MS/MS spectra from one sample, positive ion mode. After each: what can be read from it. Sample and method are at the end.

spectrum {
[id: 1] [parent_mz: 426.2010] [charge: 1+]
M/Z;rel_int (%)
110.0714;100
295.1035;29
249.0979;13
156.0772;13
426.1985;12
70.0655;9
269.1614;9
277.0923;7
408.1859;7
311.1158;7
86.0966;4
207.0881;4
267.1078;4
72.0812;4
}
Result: Small ions: 110.0714 C5H8N3+, 70.0655 C4H8N+. No confident formula. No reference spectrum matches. Retention 1.5 min.

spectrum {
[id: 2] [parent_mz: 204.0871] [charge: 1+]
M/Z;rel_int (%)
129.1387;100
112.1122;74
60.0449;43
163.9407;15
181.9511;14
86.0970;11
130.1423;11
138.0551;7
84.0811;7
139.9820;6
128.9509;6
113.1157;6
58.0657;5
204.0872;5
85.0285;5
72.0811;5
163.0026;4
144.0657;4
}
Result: Small ions: 138.0551 C7H8NO2+, 86.0970 C5H12N+, 84.0811 C5H10N+, 60.0449 C2H6NO+, 58.0657 C3H8N+. No confident formula. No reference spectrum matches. Retention 1.8 min.

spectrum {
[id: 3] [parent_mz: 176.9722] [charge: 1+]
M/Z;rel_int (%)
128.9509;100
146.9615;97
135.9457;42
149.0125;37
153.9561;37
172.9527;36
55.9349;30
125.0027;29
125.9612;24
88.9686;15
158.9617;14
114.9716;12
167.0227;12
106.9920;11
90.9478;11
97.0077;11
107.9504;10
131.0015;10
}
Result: Likely inorganic or metal-containing ion. Retention 1.9 min.

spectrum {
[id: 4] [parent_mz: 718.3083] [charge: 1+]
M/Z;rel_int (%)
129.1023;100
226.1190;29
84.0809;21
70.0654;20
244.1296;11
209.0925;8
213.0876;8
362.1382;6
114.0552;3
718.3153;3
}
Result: Ion formula probably C29H48N7O12S+. Retention 1.9 min.
Fragment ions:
  718.3153 C29H48N7O12S+ (precursor)
  226.1190 C10H16N3O3+
  209.0925 C10H13N2O3+
  129.1023 C6H13N2O+
  84.0809 C5H10N+
  70.0654 C4H8N+

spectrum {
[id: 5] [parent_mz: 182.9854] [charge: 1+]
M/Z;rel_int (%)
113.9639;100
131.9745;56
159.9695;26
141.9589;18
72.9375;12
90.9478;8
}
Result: Likely inorganic or metal-containing ion. Retention 1.7 min.

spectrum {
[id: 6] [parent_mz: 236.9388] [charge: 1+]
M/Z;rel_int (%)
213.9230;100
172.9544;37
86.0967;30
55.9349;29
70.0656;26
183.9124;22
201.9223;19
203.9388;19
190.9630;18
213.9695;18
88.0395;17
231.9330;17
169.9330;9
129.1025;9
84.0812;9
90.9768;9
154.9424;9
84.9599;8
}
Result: Likely inorganic or metal-containing ion. Retention 1.5 min.

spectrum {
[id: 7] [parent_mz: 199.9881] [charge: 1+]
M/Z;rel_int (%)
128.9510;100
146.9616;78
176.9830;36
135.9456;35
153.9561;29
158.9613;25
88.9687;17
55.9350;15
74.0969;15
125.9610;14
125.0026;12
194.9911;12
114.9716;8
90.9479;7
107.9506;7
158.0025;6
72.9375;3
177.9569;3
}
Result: Likely inorganic or metal-containing ion. Retention 1.7 min.

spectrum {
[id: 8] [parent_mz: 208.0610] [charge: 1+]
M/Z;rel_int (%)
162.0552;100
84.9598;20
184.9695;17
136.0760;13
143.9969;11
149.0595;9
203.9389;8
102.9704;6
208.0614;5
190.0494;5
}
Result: Reads as calcium adduct ion (CaC4H14N3O4+). Retention 1.5 min.

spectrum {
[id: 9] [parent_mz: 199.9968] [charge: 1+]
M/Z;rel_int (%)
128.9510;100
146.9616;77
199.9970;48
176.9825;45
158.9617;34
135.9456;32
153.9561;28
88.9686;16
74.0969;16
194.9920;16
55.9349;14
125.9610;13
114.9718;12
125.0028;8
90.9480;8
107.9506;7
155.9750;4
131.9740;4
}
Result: Likely inorganic or metal-containing ion. Retention 1.7 min.

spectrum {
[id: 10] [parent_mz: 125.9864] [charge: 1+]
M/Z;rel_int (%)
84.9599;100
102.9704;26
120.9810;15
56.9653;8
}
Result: Reads as calcium adduct ion (CaC3H4NO2+). Retention 1.5 min.

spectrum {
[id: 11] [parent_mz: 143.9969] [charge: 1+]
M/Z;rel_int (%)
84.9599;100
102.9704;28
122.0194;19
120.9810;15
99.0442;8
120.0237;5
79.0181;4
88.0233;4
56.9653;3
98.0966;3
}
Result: Likely inorganic or metal-containing ion. Retention 1.8 min.

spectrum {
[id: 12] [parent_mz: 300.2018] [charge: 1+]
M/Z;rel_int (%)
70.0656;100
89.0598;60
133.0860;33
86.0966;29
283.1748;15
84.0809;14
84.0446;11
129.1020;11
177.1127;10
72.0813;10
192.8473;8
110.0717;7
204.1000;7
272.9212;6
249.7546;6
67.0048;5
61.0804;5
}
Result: Ion formula C12H30NO7+; adduct and structure open. This scan alone may not settle the call. Retention 1.7 min.
Fragment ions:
  283.1748 C12H27O7+
  133.0860 C6H13O3+
  89.0598 C4H9O2+

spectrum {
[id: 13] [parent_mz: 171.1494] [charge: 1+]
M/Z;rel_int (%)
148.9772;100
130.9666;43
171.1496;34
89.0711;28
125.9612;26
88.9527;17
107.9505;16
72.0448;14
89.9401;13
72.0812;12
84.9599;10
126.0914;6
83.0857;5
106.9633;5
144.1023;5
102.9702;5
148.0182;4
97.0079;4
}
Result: Ion formula probably C9H19N2O+. Some main peaks are unassigned, so the spectrum may be mixed. Retention 1.5 min.

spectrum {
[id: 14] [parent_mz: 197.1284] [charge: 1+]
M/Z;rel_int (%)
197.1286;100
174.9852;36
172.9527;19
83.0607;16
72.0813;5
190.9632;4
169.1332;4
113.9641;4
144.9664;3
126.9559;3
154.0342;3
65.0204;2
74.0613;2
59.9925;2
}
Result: Ion formula C10H17N2O2+; adduct and structure open. This scan alone may not settle the call. Retention 1.5 min.

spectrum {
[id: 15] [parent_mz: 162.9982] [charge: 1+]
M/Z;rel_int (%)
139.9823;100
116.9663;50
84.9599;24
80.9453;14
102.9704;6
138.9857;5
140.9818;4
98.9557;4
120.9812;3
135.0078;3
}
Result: Likely inorganic or metal-containing ion. This scan alone may not settle the call. Retention 1.8 min.

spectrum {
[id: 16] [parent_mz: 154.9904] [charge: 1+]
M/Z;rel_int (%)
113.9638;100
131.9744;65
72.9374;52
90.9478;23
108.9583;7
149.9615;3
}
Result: Likely inorganic or metal-containing ion. Retention 1.8 min.

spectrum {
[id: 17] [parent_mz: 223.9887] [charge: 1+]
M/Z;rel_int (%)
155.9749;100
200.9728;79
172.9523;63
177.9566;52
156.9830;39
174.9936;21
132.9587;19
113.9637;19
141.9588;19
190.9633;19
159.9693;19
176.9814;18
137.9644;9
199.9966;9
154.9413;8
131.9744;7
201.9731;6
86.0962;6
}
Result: Likely inorganic or metal-containing ion. Retention 1.5 min.

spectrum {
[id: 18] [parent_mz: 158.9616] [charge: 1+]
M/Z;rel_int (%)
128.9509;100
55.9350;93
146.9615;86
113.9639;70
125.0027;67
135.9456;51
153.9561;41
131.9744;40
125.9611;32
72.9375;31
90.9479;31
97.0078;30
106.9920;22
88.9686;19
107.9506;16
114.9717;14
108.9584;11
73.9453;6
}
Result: Likely inorganic or metal-containing ion. Retention 1.6 min.

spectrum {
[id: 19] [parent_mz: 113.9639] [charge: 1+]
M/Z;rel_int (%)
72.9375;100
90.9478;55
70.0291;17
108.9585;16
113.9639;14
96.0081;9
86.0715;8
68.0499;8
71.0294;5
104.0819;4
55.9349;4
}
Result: Reads as iron adduct ion (FeC2H4NO+). Retention 1.6 min.

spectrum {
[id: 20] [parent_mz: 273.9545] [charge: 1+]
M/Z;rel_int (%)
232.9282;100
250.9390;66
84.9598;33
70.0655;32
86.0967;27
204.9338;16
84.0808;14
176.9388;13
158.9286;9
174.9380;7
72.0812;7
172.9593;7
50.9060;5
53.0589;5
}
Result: Likely inorganic or metal-containing ion. Retention 1.6 min.

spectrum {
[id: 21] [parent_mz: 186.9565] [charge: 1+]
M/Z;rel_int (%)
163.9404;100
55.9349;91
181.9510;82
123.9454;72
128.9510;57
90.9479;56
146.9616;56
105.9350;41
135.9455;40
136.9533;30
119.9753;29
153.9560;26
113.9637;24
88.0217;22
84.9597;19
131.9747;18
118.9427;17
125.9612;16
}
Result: Likely inorganic or metal-containing ion. Retention 1.9 min.

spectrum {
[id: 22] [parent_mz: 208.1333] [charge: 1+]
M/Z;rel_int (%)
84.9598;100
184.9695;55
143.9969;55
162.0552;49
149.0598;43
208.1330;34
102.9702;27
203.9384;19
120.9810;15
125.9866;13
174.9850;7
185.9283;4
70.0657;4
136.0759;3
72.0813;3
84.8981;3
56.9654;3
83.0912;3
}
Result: Ion formula probably C12H18NO2+. Some main peaks are unassigned, so the spectrum may be mixed. Retention 1.9 min.

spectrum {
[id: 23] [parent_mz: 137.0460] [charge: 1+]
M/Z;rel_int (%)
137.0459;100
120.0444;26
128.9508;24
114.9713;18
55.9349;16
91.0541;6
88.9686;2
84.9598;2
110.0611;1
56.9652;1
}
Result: Ion formula probably C5H5N4O+. May be an in-source fragment. Retention 1.9 min.

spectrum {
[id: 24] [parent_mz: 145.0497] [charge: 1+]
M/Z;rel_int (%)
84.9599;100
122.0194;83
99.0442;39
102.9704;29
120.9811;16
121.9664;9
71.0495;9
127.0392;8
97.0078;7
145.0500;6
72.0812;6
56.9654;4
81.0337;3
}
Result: Ion formula probably C6H9O4+. Some main peaks are unassigned, so the spectrum may be mixed. Retention 1.7 min.

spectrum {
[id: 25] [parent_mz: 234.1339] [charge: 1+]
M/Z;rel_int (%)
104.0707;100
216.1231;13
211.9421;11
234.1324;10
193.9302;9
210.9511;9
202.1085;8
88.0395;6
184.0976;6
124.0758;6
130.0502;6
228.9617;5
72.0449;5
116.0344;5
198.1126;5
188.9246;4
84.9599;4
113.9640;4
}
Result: [M+H]+ of C10H19NO5; best candidate, uncertain: Methyl pantothenate, COC(=O)CCNC(=O)C(O)C(C)(C)CO. Class: Carboxylic acids and derivatives. Retention 1.5 min.
Chance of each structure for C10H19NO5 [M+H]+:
  Methyl pantothenate, COC(=O)CCNC(=O)C(O)C(C)(C)CO 0.56
  not listed 0.44
Fragment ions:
  234.1324 C10H20NO5+ (precursor)
  216.1231 C10H18NO4+
  202.1085 C9H16NO4+
  198.1126 C10H16NO3+
  184.0976 C9H14NO3+
  130.0502 C5H8NO3+
  124.0758 C7H10NO+
  116.0344 C4H6NO3+
  104.0707 C4H10NO2+
  88.0395 C3H6NO2+
  72.0449 C3H6NO+
